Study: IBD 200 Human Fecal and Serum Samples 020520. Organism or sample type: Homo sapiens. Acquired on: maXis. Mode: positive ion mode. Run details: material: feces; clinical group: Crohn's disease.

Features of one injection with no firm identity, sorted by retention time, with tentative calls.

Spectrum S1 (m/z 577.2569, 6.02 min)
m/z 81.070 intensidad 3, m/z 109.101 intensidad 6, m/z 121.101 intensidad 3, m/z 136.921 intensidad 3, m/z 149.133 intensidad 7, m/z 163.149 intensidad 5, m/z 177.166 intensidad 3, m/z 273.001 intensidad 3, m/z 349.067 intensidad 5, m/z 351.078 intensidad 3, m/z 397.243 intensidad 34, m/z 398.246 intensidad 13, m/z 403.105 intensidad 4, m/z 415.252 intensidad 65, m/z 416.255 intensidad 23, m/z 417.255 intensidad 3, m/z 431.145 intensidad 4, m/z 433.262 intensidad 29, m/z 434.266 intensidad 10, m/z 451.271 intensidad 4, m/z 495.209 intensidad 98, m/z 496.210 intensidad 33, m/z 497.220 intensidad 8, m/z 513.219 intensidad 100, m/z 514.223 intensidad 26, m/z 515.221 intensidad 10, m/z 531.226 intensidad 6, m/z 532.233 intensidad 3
Fragments with one fitting formula: 149.133 C11H17+, 109.101 C8H13+. No confident formula. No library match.

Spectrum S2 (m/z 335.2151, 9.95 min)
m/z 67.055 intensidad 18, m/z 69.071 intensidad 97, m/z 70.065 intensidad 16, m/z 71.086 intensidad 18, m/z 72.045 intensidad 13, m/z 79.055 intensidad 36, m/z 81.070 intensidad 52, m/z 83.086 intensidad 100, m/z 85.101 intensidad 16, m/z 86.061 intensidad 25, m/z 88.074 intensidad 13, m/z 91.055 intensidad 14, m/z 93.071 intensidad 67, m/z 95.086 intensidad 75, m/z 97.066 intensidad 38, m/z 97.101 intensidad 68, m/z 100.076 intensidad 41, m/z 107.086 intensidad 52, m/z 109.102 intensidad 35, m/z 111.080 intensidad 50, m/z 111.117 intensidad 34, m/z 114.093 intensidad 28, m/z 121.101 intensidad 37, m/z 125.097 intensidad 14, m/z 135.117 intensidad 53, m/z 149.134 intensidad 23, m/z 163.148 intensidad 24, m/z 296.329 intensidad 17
Fragments with one fitting formula: 163.148 C12H19+, 149.134 C11H17+, 135.117 C10H15+, 125.097 C8H13O+, 111.117 C8H15+, 109.102 C8H13+, 107.086 C8H11+, 100.076 C5H10NO+, 97.066 C6H9O+, 95.086 C7H11+, 93.071 C7H9+, 86.061 C4H8NO+, 85.101 C6H13+, 83.086 C6H11+, 81.070 C6H9+, 79.055 C6H7+, 72.045 C3H6NO+, 71.086 C5H11+, 70.065 C4H8N+, 69.071 C5H9+, 67.055 C5H7+. Candidate ion formulas, none certain: C15H31N2O6+ 0.42. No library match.

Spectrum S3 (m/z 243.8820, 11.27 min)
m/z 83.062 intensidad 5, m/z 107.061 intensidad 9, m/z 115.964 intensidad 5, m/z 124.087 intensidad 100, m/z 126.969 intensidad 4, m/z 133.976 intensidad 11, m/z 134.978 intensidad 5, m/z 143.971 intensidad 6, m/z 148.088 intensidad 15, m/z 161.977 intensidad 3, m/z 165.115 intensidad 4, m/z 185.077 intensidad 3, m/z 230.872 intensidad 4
No confident formula. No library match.

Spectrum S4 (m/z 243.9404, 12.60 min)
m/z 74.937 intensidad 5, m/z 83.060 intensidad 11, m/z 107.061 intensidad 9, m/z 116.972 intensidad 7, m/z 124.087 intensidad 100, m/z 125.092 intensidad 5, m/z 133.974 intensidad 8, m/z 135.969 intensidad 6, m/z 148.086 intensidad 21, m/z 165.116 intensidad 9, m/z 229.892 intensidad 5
No confident formula. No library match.

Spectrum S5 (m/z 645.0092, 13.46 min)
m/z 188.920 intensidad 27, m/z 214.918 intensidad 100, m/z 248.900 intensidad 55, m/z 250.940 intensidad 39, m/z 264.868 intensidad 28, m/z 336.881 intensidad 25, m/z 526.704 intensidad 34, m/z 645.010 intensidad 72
Reads as inorganic or metal-containing ion.
